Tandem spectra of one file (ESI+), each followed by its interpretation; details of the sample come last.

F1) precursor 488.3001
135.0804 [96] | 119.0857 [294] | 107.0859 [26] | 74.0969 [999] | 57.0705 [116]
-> Candidate ion formulas, none certain: C28H42NO6+ (score 0.85, explains 78%). Under C28H42NO6+: main product ions: 135.0804 C9H11O+, 119.0857 C9H11+, 74.0969 C4H12N+, 57.0705 C4H9+. RT 4.8 min.

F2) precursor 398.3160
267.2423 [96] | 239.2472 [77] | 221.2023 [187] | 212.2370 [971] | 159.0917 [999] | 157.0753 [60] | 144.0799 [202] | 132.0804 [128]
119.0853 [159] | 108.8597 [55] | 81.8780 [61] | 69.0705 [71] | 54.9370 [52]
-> Candidate ion formulas, none certain: C25H40N3O+ (score 0.62, explains 50%). If right, neutral C25H39N3O, [M+H]+. Under C25H40N3O+: peaks explained: 267.2423 C16H31N2O+, 221.2023 C14H25N2+, 212.2370 C14H30N+, 159.0917 C10H11N2+, 157.0753 C10H9N2+, 144.0799 C10H10N+, 132.0804 C9H10N+, 119.0853 C9H11+, 69.0705 C5H9+. RT 5.0 min.

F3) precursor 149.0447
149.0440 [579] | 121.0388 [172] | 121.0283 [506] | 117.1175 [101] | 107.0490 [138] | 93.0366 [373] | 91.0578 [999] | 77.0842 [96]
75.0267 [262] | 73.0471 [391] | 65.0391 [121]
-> Not annotated. RT 4.7 min.

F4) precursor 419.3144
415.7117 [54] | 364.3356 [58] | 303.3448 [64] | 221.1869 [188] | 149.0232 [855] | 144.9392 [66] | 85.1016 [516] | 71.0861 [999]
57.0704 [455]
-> Likely formula C26H42O4 ([M+H]+, ion C26H43O4+). Likely class: Benzene and substituted derivatives. RT 4.7 min.
Structure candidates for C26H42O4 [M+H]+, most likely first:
- Diisononyl phthalate, CC(C)CCCCCCOC(=O)c1ccccc1C(=O)OCCCCCCC(C)C, p=0.30
- Bis(3,5,5-trimethylhexyl) phthalate, CC(CCOC(=O)c1ccccc1C(=O)OCCC(C)CC(C)(C)C)CC(C)(C)C, p=0.05
- bis(2,4-dimethylheptyl) benzene-1,2-dicarboxylate, CCCC(C)CC(C)COC(=O)c1ccccc1C(=O)OCC(C)CC(C)CCC, p=0.03
- not listed, p=0.62
Peaks:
- 149.0232 = C8H5O3+
- 85.1016 = C6H13+
- 71.0861 = C5H11+
- 57.0704 = C4H9+

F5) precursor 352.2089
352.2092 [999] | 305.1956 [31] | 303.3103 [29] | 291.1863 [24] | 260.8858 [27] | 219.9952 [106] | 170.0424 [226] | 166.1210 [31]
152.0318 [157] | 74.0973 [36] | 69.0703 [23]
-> [M+Na]+ of C17H31NO5; a weak lead is glutamate dodecanoic acid, CCCCCCCCCCCC(=O)NC(CCC(=O)O)C(=O)O or something close to it. Likely class: Carboxylic acids and derivatives. RT 4.9 min.
Structure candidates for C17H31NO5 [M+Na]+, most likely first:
- glutamate dodecanoic acid, CCCCCCCCCCCC(=O)NC(CCC(=O)O)C(=O)O, p=0.57
- not listed, p=0.43
Peaks:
- 352.2092 = precursor
- 170.0424 = C5H9NNaO4+ (C12H22O lost)
- 166.1210 = C8H17NNaO+ (C9H14O4 lost)
- 152.0318 = C5H7NNaO3+
- 74.0973 = C4H12N+
- 69.0703 = C5H9+

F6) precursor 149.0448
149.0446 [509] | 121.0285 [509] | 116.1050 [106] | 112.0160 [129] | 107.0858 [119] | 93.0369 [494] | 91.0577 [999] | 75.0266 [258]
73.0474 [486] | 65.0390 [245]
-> No annotation. RT 4.8 min.

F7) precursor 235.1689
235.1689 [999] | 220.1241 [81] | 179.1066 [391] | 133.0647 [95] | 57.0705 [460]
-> Likely formula C15H22O2 ([M+H]+, ion C15H23O2+). RT 4.8 min.
Structure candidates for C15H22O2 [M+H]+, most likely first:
- Petasol, C=C(C)C1CC2(C)C(=CC1=O)CCC(O)C2C, p=0.36
- 3,5-Ditert-butyl-4-hydroxybenzaldehyde, CC(C)(C)c1cc(C=O)cc(C(C)(C)C)c1O, p=0.10
- CCc1ccc(C(=O)OC(CC)C(C)C)cc1, p=0.04
- not listed, p=0.50
Peaks:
- 235.1689 = precursor
- 179.1066 = C11H15O2+ (C4H8 lost)
- 133.0647 = C9H9O+ (C6H14O lost)
- 57.0705 = C4H9+ (C11H14O2 lost)

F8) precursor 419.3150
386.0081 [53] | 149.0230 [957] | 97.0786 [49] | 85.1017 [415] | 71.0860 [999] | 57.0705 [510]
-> Likely formula C26H42O4 ([M+H]+, ion C26H43O4+). Likely class: Benzene and substituted derivatives. RT 4.8 min.
Structure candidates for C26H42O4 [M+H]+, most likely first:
- Diisononyl phthalate, CC(C)CCCCCCOC(=O)c1ccccc1C(=O)OCCCCCCC(C)C, p=0.30
- Bis(3,5,5-trimethylhexyl) phthalate, CC(CCOC(=O)c1ccccc1C(=O)OCCC(C)CC(C)(C)C)CC(C)(C)C, p=0.05
- bis(2,4-dimethylheptyl) benzene-1,2-dicarboxylate, CCCC(C)CC(C)COC(=O)c1ccccc1C(=O)OCC(C)CC(C)CCC, p=0.03
- not listed, p=0.62
Peaks:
- 149.0230 = C8H5O3+
- 85.1017 = C6H13+
- 71.0860 = C5H11+
- 57.0705 = C4H9+

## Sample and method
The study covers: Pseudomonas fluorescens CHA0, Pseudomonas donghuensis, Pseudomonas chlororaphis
MS platform: Q Exactive HF
Preparation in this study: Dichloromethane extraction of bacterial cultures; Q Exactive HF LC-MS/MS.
Extract: dichloromethane
Title: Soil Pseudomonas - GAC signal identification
